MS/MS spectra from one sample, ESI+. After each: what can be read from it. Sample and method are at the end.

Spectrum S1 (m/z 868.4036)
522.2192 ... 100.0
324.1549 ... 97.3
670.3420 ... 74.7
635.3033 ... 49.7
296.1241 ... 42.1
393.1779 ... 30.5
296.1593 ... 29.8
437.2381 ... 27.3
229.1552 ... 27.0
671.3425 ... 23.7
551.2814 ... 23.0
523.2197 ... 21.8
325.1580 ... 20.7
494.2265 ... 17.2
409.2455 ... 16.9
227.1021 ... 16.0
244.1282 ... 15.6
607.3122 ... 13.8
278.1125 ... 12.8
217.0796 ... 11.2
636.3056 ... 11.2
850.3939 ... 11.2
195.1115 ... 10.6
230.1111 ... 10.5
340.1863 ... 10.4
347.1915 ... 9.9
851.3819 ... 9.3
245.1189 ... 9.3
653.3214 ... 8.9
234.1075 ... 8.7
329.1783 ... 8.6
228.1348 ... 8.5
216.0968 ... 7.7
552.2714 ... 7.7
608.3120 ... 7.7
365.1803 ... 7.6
Best ion formula, uncertain: C37H58N9O15+. Retention 288 s.
Peak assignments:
- 195.1115 C10H15N2O2+
- 216.0968 C8H14N3O4+
- 217.0796 C6H11N5O4+•
- 230.1111 C7H14N6O3+•
- 234.1075 C8H16N3O5+
- 244.1282 C10H18N3O4+
- 329.1783 C13H29O9+
- 850.3939 C37H56N9O14+ loss of H2O

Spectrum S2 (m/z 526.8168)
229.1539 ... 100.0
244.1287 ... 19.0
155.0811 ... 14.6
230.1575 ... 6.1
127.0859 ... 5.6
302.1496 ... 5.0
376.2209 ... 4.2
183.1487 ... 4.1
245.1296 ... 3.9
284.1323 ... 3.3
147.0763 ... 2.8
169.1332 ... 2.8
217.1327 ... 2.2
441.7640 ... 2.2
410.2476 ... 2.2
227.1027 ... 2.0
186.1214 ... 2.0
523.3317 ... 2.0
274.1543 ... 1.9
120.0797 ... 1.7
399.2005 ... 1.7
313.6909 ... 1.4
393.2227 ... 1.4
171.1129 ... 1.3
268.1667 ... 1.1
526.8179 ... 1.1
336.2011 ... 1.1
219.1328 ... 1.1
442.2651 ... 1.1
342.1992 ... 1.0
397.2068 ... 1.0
By mass alone: 155.0811 C7H11N2O2+, 127.0859 C6H11N2O+. Formula: undetermined. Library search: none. Retention 285 s.

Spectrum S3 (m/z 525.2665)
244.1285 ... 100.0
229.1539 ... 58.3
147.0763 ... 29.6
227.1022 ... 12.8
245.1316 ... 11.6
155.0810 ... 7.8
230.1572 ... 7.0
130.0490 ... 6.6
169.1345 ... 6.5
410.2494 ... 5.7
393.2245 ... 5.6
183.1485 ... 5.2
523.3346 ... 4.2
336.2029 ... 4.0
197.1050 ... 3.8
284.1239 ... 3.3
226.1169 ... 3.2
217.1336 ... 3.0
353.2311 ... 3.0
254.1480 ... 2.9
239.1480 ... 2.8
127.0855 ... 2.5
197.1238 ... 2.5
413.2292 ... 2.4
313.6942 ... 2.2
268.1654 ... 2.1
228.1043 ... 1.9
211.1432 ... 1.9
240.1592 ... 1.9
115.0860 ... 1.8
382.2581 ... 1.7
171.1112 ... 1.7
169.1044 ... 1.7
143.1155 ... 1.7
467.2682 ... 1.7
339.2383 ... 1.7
Best ion formula, uncertain: C23H37N6O8+. Retention 284 s.
Peak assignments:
- 130.0490 C5H8NO3+
- 147.0763 C5H11N2O3+
- 155.0810 C7H11N2O2+
- 183.1485 C10H19N2O+
- 229.1539 C11H21N2O3+
- 244.1285 C10H18N3O4+

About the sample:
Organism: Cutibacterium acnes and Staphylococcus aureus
MS platform: maXis
Preparation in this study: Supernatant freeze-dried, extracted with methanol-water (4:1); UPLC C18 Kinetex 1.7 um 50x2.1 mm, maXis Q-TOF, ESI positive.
Time: day 6
Treatment: coculture
Material: culture supernatant
Medium: BHI broth, anaerobic
Extract: methanol-water (4:1)
Strain: KPA171202 and JE2
Data set: C.acnes and S.aureus BHI coculture
